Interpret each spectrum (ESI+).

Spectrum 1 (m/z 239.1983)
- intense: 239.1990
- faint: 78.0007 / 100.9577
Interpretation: Tentative composition C13H28NaO2+. Another ion of the same compound would help confirm this. Retention 785 s. CE 35.

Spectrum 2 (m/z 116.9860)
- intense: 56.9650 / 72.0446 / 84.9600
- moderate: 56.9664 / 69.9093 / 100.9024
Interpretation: Reads as inorganic or metal-containing ion. This scan alone may not settle the call. Retention 785 s. CE 35.

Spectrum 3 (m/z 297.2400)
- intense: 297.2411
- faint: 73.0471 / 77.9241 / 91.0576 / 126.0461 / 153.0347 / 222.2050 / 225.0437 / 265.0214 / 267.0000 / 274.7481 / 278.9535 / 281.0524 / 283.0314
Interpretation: Composition C16H34NaO3+; not identified further. Another ion of the same compound would help confirm this. Retention 785 s. CE 35.

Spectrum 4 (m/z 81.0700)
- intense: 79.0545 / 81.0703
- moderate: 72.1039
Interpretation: Composition C6H9+; not identified further. This scan alone may not settle the call. Retention 786 s. CE 35.

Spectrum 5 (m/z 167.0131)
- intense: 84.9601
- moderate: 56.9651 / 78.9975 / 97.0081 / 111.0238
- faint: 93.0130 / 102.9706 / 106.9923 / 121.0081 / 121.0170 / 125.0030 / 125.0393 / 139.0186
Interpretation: Probably not a sample metabolite as such: calcium adduct ion, CaC5H7N2O2+. Retention 786 s. CE 35.

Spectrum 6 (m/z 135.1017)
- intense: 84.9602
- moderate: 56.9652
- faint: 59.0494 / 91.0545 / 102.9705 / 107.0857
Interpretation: Tentative composition C6H15O3+. Much of the strong signal is not assigned to this ion. The spectrum may be mixed. Retention 786 s. CE 35.

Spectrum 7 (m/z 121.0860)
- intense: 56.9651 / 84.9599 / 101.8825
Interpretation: Tentative composition C5H13O3+. Much of the strong signal is not assigned to this ion. The spectrum may be mixed. Retention 786 s. CE 35.

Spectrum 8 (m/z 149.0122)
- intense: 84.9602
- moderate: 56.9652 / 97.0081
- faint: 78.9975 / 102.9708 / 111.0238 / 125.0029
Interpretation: Probably not a sample metabolite as such: calcium adduct ion, CaC3H9O4+. The spectrum may be mixed. Retention 786 s. CE 35.

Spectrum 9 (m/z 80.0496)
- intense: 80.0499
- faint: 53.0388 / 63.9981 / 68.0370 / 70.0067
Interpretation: Tentative composition C5H6N+. Retention 786 s. CE 35.

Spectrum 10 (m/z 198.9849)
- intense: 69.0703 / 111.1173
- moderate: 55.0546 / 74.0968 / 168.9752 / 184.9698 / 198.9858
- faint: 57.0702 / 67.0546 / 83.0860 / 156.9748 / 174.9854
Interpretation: No confident match or formula. The spectrum may be mixed. Retention 786 s. CE 35.

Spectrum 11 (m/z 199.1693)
- intense: 69.0703 [C5H9+] / 111.1174 [C8H15+ (loss of C4H8O2)]
- moderate: 55.0546 [C4H7+] / 74.0969
- faint: 57.0703 / 71.0496 [C4H7O+] / 79.0548 / 83.0859 [C6H11+] / 156.9756 / 168.9755 / 174.9858 / 184.9703
Interpretation: Likely formula C12H22O2 ([M+H]+, ion C12H23O2+). Retention 787 s. CE 35.

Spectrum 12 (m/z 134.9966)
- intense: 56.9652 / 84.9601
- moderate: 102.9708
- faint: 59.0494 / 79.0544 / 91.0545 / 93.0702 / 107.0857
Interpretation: Reads as inorganic or metal-containing ion. The spectrum may be mixed. Retention 788 s. CE 35.

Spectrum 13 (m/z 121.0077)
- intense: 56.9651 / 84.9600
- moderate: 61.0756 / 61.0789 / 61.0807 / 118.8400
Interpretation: Reads as inorganic or metal-containing ion. The spectrum may be mixed. Retention 788 s. CE 35.

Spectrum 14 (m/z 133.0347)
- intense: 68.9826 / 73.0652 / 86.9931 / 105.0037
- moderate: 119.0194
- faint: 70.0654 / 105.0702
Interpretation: Probably not a sample metabolite as such: magnesium adduct ion, MgC3H9O4+. The spectrum may be mixed. Retention 788 s. CE 35.

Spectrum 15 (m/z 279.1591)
- intense: 149.0239 [C8H5O3+]
- moderate: 57.0703 [C4H9+]
- faint: 121.0287 [C7H5O2+] / 219.0574
Interpretation: Likely Dibutyl phthalate, CCCCOC(=O)c1ccccc1C(=O)OCCCC or a close isomer (C16H22O4, [M+H]+). Class: Benzene and substituted derivatives. Retention 788 s. CE 35.
Structure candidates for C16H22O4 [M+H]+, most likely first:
  Dibutyl phthalate, CCCCOC(=O)c1ccccc1C(=O)OCCCC: 0.82
  Diisobutyl phthalate, CC(C)COC(=O)c1ccccc1C(=O)OCC(C)C: 0.06
  not listed: 0.12

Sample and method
Species: Vibrio cholerae
Instrument: Thermo Fusion Orbitrap
Sample metadata: strain: N16961 background; method: rp pos; material: bacterial cells; sample source: Bacterial origin; factor: mutanat
Study: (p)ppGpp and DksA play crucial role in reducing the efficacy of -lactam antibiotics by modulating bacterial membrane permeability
